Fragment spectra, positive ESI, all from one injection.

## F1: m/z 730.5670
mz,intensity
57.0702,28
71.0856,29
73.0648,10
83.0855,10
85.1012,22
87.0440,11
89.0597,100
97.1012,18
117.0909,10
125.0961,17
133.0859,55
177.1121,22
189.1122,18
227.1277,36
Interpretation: Tentatively CCCCCCCCCCCCCCCOCCOCCOCCOCCOCCOCCOCCOCCOCCOCCOCCO or a related isomer (C37H76O12, [M+NH4]+). Class: Organooxygen compounds. (p = 0.52). Observed at 8.3 min.
Ranked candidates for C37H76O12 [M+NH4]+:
CCCCCCCCCCCCCCCOCCOCCOCCOCCOCCOCCOCCOCCOCCOCCOCCO, p=0.37
something else, p=0.63
Fragment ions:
m/z 227.1277 C12H19O4+
m/z 189.1122 C9H17O4+
m/z 177.1121 C8H17O4+
m/z 133.0859 C6H13O3+
m/z 125.0961 C8H13O+
m/z 117.0909 C6H13O2+
m/z 97.1012 C7H13+
m/z 89.0597 C4H9O2+
m/z 87.0440 C4H7O2+
m/z 85.1012 C6H13+
m/z 83.0855 C6H11+
m/z 73.0648 C4H9O+
m/z 71.0856 C5H11+
m/z 57.0702 C4H9+

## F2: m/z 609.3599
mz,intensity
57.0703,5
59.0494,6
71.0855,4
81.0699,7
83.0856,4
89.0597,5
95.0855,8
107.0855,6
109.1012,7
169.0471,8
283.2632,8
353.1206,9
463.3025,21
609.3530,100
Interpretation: Losses from the precursor: C6H10O4 to 463.3025. Small ions: 109.1012 C8H13+, 107.0855 C8H11+, 95.0855 C7H11+, 89.0597 C4H9O2+, 83.0856 C6H11+, 81.0699 C6H9+, 71.0855 C5H11+, 59.0494 C3H7O+, 57.0703 C4H9+. Possible markers: 89.0597 (polyethylene glycol unit). Formula candidates: C31H54NaO10+ 0.10. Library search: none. Observed at 8.3 min.

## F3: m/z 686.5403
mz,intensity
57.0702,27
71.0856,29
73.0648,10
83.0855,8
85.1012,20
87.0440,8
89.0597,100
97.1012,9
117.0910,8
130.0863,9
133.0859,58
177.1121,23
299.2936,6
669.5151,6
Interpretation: Tentatively CCCCCCCCCCCCCCCOCCOCCOCCOCCOCCOCCOCCOCCOCCOCCO or a related isomer (C35H72O11, [M+NH4]+). Class: Organooxygen compounds. (p = 0.52). Observed at 8.3 min.
Ranked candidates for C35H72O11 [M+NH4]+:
CCCCCCCCCCCCCCCOCCOCCOCCOCCOCCOCCOCCOCCOCCOCCO, p=0.40
something else, p=0.60
Fragment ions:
m/z 669.5151 C35H73O11+
m/z 299.2936 C19H39O2+
m/z 177.1121 C8H17O4+
m/z 133.0859 C6H13O3+
m/z 117.0910 C6H13O2+
m/z 97.1012 C7H13+
m/z 89.0597 C4H9O2+
m/z 87.0440 C4H7O2+
m/z 85.1012 C6H13+
m/z 83.0855 C6H11+
m/z 73.0648 C4H9O+
m/z 71.0856 C5H11+
m/z 57.0702 C4H9+

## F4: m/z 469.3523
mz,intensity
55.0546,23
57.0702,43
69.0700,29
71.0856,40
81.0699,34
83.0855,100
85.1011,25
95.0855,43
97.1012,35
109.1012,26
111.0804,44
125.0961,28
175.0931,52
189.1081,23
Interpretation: Ion formula probably C27H49O6+. Class: Glycerolipids. (p = 0.88). Observed at 8.3 min.
Fragment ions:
m/z 125.0961 C8H13O+
m/z 111.0804 C7H11O+
m/z 109.1012 C8H13+
m/z 97.1012 C7H13+
m/z 95.0855 C7H11+
m/z 85.1011 C6H13+
m/z 83.0855 C6H11+
m/z 81.0699 C6H9+
m/z 71.0856 C5H11+
m/z 69.0700 C5H9+
m/z 57.0702 C4H9+
m/z 55.0546 C4H7+

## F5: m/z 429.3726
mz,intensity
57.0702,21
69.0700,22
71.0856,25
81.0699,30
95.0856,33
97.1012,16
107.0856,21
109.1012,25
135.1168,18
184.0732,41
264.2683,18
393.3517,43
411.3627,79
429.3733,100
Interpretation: Losses from the precursor: H2O to 411.3627, 2 H2O to 393.3517. Small ions: 135.1168 C10H15+, 109.1012 C8H13+, 107.0856 C8H11+, 97.1012 C7H13+, 95.0856 C7H11+, 81.0699 C6H9+, 71.0856 C5H11+, 69.0700 C5H9+, 57.0702 C4H9+. No confident formula. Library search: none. Observed at 8.3 min.

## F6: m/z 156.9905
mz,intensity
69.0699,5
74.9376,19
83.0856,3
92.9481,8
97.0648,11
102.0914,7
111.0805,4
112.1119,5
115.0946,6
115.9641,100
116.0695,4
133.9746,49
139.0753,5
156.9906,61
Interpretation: No confident formula. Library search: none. Observed at 8.4 min.

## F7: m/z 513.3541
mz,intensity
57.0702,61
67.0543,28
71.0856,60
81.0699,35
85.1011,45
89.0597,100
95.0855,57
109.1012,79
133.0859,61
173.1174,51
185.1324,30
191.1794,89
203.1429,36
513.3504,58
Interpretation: Small ions: 173.1174 C9H17O3+, 133.0859 C6H13O3+, 109.1012 C8H13+, 95.0855 C7H11+, 89.0597 C4H9O2+, 85.1011 C6H13+, 81.0699 C6H9+, 71.0856 C5H11+, 67.0543 C5H7+, 57.0702 C4H9+. Possible markers: 133.0859 (polyethylene glycol unit), 89.0597 (polyethylene glycol unit). Formula candidates: C27H49N2O7+ 0.21; C25H54O8P+ 0.15. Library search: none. Observed at 8.4 min.

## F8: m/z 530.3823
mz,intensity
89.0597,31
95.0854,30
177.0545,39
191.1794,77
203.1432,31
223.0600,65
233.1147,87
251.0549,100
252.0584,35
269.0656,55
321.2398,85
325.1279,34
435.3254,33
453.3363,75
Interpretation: C32H52NO5+; most likely C32H48O5 as [M+NH4]+. No structure assigned. A better scan would help confirm this. (p = 0.84). Observed at 8.4 min.
Fragment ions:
m/z 453.3363 C30H45O3+
m/z 435.3254 C30H43O2+
m/z 223.0600 C11H11O5+
m/z 203.1432 C14H19O+
m/z 191.1794 C14H23+
m/z 177.0545 C10H9O3+
m/z 95.0854 C7H11+

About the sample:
Source given for the study: built environment
Mass spectrometer: Q Exactive
Method: C18 positive ESI Q Exactive Plus
Setting: office building
Surface location: water_fountain
Extract: 50% ethanol
Material: metal surface swab
Title: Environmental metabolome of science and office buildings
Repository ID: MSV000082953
